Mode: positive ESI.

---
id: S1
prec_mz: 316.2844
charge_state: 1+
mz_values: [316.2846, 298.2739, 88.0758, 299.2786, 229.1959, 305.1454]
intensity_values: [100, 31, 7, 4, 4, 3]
annotation: ["precursor", "C18H36NO2+", "C4H10NO+", null, null, null]
Interpretation: Likely formula C18H37NO3 ([M+H]+, ion C18H38NO3+). RT = 2.2 min.
Ranked candidates for C18H37NO3 [M+H]+: Prosopine, CC(O)CCCCCCCCCCC1CCC(O)C(CO)N1 (6%); CCCCCCCCCCCCCC(O)CC(=O)NCCO (in silico) (4%); other (90%)

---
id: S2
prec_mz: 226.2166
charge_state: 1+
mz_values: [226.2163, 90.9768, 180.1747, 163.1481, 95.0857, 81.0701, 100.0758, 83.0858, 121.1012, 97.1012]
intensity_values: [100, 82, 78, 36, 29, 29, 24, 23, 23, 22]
annotation: ["precursor", null, "C12H22N+", "C12H19+", "C7H11+", "C6H9+", "C5H10NO+", "C6H11+", "C9H13+", "C7H13+"]
Interpretation: The ion is C14H28NO+. RT = 2.2 min

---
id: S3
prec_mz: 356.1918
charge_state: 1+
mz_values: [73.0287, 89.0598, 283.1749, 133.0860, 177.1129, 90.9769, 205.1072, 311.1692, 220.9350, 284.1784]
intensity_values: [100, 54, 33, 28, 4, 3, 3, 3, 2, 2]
annotation: ["C3H5O2+", "C4H9O2+", "C12H27O7+", "C6H13O3+", "C8H17O4+", null, null, null, null, null]
Interpretation: Likely formula C14H26O9 ([M+NH4]+, ion C14H30NO9+). RT = 2.0 min.
Ranked candidates for C14H26O9 [M+NH4]+: O=C(O)CCOCCOCCOCCOCCOCCC(=O)O (18%); O=COCCOCCOCCOCCOCCOCCOC=O (in silico) (6%); other (76%)

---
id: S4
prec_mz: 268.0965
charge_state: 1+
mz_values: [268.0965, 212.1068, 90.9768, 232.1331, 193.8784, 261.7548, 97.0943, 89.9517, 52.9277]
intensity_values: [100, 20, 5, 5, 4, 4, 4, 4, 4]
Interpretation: The ion is C16H14NO3+. RT = 2.4 min

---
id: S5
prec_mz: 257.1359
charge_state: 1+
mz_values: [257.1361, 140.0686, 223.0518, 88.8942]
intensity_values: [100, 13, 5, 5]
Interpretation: The ion is C11H22NaO5+. Another ion of the same compound would help confirm this. RT = 2.2 min

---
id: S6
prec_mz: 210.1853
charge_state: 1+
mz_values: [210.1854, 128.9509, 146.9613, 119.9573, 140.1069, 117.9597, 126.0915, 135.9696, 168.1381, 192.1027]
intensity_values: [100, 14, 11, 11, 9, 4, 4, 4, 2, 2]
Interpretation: Ion formula probably C13H24NO+. RT = 2.3 min

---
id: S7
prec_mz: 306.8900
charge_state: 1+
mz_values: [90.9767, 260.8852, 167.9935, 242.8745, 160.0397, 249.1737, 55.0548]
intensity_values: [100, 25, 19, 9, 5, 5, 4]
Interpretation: Reads as inorganic or metal-containing ion. RT = 2.3 min

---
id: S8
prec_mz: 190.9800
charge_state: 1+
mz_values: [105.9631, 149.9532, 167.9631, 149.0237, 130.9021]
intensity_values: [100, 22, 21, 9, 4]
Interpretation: Reads as inorganic or metal-containing ion. RT = 2.3 min

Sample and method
Mass spectrometer: Q Exactive
Run type: blank
Data set: ONR Primary - Rat - fecal
Repository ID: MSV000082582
